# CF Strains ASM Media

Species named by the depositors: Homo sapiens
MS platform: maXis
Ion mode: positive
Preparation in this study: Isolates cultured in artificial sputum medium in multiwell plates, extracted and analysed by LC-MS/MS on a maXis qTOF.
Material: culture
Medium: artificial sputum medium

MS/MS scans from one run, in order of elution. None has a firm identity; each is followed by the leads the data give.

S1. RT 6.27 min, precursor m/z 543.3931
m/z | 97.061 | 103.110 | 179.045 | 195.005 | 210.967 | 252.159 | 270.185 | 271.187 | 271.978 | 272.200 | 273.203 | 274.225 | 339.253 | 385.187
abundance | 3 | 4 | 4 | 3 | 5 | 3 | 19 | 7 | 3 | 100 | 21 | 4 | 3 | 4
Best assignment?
Tentative composition C36H51N2O2+. A better scan would help confirm this.
Peaks: 270.185 C18H24NO+ | 272.200 C18H26NO+

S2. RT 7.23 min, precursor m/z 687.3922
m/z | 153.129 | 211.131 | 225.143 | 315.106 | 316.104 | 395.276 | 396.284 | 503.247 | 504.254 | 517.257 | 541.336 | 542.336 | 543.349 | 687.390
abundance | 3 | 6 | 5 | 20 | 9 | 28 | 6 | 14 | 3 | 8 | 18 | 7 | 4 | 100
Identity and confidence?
Likely formula C33H60O13 ([M+Na]+, ion C33H60NaO13+).
Peaks: 541.336 C27H50NaO9+ | 687.390 precursor
Candidates for C33H60O13 [M+Na]+, with the chance of each: CCCCCCCCC(CC(=O)O)OC(=O)CC(CCCCCCC)OC1OC(C)C(O)C(O)C1OC1OC(C)C(O)C(O)C1O (in silico) 0.08 | CCCCCCCC(CC(=O)OC)OC(=O)CC(CCCCCCC)OC1OC(C)C(O)C(O)C1OC1OC(C)C(O)C(O)C1O (in silico) 0.03 | other 0.89

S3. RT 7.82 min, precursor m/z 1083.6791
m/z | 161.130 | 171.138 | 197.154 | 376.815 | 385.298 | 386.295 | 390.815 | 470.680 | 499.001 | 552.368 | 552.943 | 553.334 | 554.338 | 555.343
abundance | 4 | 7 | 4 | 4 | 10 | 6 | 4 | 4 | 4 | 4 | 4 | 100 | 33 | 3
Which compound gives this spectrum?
Composition C56H100NaO18+; not identified further. This ion alone may not settle the call. Much of the strong signal is not assigned to this ion.

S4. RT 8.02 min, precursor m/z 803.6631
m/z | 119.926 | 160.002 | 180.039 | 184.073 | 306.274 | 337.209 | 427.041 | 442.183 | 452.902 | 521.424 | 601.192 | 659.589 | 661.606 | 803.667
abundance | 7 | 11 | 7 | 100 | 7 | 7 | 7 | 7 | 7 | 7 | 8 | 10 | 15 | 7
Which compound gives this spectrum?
Likely the lipid SM 40:1;O3 (C45H91N2O7P, [M+H]+).
Peaks: 184.073 C5H15NO4P+ | 803.667 precursor

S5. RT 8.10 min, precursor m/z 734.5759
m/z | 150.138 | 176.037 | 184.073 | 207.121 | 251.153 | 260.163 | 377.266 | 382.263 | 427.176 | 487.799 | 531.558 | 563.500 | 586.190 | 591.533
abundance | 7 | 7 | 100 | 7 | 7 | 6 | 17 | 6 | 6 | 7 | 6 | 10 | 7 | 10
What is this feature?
Tentative composition C40H81NO8P+. Class: Glycerophospholipids.
Peaks: 184.073 C5H15NO4P+ | 207.121 C9H19O5+ | 260.163 C16H22NO2+ | 377.266 C23H37O4+ | 563.500 C36H67O4+ | 591.533 C38H71O4+

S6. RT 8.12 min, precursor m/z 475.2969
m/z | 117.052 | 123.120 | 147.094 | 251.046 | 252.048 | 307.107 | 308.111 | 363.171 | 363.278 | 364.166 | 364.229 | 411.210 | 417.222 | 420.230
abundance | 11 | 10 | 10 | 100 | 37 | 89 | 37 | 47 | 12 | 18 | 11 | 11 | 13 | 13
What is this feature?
Likely formula C28H43O4P ([M+H]+, ion C28H44O4P+).

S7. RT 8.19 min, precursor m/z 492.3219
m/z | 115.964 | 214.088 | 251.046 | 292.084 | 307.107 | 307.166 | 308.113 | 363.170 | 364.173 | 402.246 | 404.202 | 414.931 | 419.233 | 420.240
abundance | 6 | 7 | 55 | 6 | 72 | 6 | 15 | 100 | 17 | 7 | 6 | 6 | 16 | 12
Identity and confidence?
[M+NH4]+ of C28H43O4P; best candidate, uncertain: bis(2,4-ditert-butylphenyl) hydrogen phosphate, CC(C)(C)c1ccc(OP(=O)(O)Oc2ccc(C(C)(C)C)cc2C(C)(C)C)c(C(C)(C)C)c1. Class: Organic phosphoric acids and derivatives.
Peaks: 251.046 C12H12O4P+ | 307.107 C16H20O4P+ | 363.170 C20H28O4P+ | 419.233 C24H36O4P+ (C4H11N lost)
Candidates for C28H43O4P [M+NH4]+, with the chance of each: bis(2,4-ditert-butylphenyl) hydrogen phosphate, CC(C)(C)c1ccc(OP(=O)(O)Oc2ccc(C(C)(C)C)cc2C(C)(C)C)c(C(C)(C)C)c1 0.59 | bis(2,6-ditert-butylphenyl) hydrogen phosphate, CC(C)(C)c1cccc(C(C)(C)C)c1OP(=O)(O)Oc1c(C(C)(C)C)cccc1C(C)(C)C 0.04 | bis(3,5-ditert-butylphenyl) hydrogen phosphate, CC(C)(C)c1cc(OP(=O)(O)Oc2cc(C(C)(C)C)cc(C(C)(C)C)c2)cc(C(C)(C)C)c1 0.03 | other 0.34

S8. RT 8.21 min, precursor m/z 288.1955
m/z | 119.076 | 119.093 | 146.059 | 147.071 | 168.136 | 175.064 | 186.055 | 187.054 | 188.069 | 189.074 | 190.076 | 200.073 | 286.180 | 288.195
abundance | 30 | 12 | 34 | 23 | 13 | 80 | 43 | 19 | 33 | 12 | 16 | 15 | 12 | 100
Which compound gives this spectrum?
Composition C18H26NO2+; not identified further.

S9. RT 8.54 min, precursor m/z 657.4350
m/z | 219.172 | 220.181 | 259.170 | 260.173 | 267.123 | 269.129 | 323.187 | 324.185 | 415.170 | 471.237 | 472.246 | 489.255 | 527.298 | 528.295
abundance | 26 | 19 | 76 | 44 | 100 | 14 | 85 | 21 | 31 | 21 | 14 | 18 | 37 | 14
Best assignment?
Likely formula C39H60O8 ([M+H]+, ion C39H61O8+).
Peaks: 259.170 C17H23O2+ | 267.123 C14H19O5+ | 323.187 C18H27O5+ | 471.237 C27H35O7+ | 527.298 C31H43O7+
Candidates for C39H60O8 [M+H]+, with the chance of each: CC(C)(C)c1cc(CCC(=O)OCC(CO)(CO)COC(=O)CCc2cc(C(C)(C)C)c(O)c(C(C)(C)C)c2)cc(C(C)(C)C)c1O 0.45 | CC(C)(C)c1cc(CCC(=O)OCC(C)(COC(=O)CCc2cc(C(C)(C)C)c(O)c(C(C)(C)C)c2)C(O)O)cc(C(C)(C)C)c1O 0.06 | CC(C)(C)c1cc(CCC(=O)OCOCCCOCOC(=O)CCc2cc(C(C)(C)C)c(O)c(C(C)(C)C)c2)cc(C(C)(C)C)c1O 0.04 | other 0.45

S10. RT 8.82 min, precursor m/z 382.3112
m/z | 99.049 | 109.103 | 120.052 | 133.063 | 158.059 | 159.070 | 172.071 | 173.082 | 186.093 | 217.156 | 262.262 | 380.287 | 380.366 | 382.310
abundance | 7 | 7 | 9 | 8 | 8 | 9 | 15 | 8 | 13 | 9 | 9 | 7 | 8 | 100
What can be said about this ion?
Tentative composition C26H40NO+. A better scan would help confirm this.

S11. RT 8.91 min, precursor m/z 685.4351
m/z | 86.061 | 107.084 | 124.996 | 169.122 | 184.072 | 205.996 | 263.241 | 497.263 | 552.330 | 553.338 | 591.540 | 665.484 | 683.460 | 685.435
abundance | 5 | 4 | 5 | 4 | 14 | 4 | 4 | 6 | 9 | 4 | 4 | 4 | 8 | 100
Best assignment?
By mass alone: 86.061 C4H8NO+. Formula: undetermined. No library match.

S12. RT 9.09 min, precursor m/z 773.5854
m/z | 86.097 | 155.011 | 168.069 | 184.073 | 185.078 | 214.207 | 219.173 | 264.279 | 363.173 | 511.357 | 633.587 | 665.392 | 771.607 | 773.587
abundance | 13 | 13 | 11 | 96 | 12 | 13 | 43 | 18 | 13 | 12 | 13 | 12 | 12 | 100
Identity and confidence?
Likely formula C42H78NO8P ([M+NH4]+, ion C42H82N2O8P+). A better scan would help confirm this.
Peaks: 86.097 C5H12N+ | 155.011 C3H8O5P+ | 184.073 C5H15NO4P+ | 219.173 C15H23O+ | 511.357 C29H52O5P+ | 773.587 precursor

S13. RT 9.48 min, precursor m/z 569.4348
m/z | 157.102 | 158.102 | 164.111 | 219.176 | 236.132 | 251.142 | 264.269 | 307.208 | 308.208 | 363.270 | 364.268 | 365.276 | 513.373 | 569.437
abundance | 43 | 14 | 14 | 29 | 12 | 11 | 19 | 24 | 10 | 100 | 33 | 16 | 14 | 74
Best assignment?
Losses from the precursor: C4H8 to 513.373. By mass alone: 157.102 C12H13+. Formula: undetermined. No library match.

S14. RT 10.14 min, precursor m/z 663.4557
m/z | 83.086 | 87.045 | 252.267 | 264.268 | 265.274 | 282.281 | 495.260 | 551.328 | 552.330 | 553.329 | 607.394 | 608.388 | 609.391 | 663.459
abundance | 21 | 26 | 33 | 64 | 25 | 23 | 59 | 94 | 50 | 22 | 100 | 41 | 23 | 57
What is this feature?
Likely formula C42H63O4P ([M+H]+, ion C42H64O4P+). Much of the strong signal is not assigned to this ion.

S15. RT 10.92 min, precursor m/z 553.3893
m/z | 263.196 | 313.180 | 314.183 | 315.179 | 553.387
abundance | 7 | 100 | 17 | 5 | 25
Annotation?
Likely formula C30H58O5S ([M+Na]+, ion C30H58NaO5S+).
Peaks: 313.180 C15H30NaO3S+ | 553.387 precursor
Candidates for C30H58O5S [M+Na]+, with the chance of each: Didodecyl 3,3'-sulphinylbispropionate, CCCCCCCCCCCCOC(=O)CC[S+]([O-])CCC(=O)OCCCCCCCCCCCC 0.37 | other 0.63

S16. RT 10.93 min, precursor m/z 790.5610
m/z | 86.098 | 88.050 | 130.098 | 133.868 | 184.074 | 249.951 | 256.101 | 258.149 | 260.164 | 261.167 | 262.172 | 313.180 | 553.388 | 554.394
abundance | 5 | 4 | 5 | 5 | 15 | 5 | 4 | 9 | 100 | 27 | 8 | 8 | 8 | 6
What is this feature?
Tentative composition C42H81NO10P+. Class: Glycerophospholipids.
Peaks: 86.098 C5H12N+ | 184.074 C5H15NO4P+ | 258.149 C16H20NO2+ | 260.164 C16H22NO2+ | 553.388 C28H58O8P+

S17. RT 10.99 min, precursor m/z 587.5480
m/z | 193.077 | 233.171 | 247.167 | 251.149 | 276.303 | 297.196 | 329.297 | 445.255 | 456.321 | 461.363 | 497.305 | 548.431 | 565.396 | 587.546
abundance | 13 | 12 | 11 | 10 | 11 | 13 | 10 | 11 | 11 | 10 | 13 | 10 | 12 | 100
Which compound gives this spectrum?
Tentative composition C36H72N2NaO2+. This ion alone may not settle the call.

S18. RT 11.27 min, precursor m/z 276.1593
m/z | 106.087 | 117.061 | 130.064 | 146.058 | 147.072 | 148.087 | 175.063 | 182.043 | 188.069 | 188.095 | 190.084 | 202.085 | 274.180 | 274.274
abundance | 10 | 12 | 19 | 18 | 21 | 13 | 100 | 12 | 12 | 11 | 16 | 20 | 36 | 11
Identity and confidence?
Likely formula C16H21NO3 ([M+H]+, ion C16H22NO3+).
Peaks: 106.087 C4H12NO2+ | 130.064 C9H8N+ | 188.069 C11H10NO2+ (C5H12O lost) | 202.085 C12H12NO2+ (C4H10O lost)

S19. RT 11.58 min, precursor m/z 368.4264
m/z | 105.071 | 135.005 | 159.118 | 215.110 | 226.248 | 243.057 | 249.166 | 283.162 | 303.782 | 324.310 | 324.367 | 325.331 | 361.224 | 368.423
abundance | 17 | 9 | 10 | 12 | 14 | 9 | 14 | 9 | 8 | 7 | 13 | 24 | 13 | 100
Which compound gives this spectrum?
Tentative composition C25H54N+. A better scan would help confirm this.

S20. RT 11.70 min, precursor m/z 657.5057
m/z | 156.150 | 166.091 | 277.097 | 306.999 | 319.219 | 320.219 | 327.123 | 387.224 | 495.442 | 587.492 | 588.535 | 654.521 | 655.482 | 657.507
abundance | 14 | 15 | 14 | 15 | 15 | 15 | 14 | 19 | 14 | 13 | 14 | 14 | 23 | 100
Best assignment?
Tentative composition C39H70NaO6+. A better scan would help confirm this. Much of the strong signal is not assigned to this ion.

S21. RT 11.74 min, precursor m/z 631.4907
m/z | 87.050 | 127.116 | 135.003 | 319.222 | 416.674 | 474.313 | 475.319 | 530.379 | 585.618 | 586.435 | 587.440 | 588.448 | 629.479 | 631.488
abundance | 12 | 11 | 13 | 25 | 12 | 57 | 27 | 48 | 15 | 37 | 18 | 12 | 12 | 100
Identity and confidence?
Losses from the precursor: C2H7N to 586.435. Formula: undetermined. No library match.

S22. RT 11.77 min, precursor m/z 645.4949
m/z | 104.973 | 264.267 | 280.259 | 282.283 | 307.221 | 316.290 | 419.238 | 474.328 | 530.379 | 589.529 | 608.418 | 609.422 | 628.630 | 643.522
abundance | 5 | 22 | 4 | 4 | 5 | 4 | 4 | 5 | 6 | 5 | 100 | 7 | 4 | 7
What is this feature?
Tentative composition C35H70N2O6P+. A better scan would help confirm this. Much of the strong signal is not assigned to this ion.

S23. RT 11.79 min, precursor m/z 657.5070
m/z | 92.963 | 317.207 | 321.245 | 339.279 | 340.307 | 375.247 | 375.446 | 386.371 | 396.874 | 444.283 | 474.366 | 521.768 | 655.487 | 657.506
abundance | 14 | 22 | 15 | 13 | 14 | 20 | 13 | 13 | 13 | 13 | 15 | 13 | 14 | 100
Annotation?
Tentative composition C39H70NaO6+. A better scan would help confirm this.

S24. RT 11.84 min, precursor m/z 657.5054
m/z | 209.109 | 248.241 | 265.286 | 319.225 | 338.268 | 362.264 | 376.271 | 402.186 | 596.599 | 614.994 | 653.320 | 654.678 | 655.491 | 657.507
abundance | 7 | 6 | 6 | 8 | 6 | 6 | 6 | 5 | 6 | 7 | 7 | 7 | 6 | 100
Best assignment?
Tentative composition C39H70NaO6+. A better scan would help confirm this.

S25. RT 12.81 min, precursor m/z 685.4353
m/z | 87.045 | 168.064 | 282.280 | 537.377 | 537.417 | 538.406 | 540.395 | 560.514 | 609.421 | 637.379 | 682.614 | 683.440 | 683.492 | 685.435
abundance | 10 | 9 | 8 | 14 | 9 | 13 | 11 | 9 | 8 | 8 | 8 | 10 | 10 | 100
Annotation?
Composition C42H63NaO4P+; not identified further. This ion alone may not settle the call.

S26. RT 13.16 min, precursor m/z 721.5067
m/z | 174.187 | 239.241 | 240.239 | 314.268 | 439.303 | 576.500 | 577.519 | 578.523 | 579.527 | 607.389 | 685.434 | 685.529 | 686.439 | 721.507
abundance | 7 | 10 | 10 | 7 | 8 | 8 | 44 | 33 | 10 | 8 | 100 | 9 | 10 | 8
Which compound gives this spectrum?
Tentative composition C38H74O10P+. A better scan would help confirm this. Much of the strong signal is not assigned to this ion.
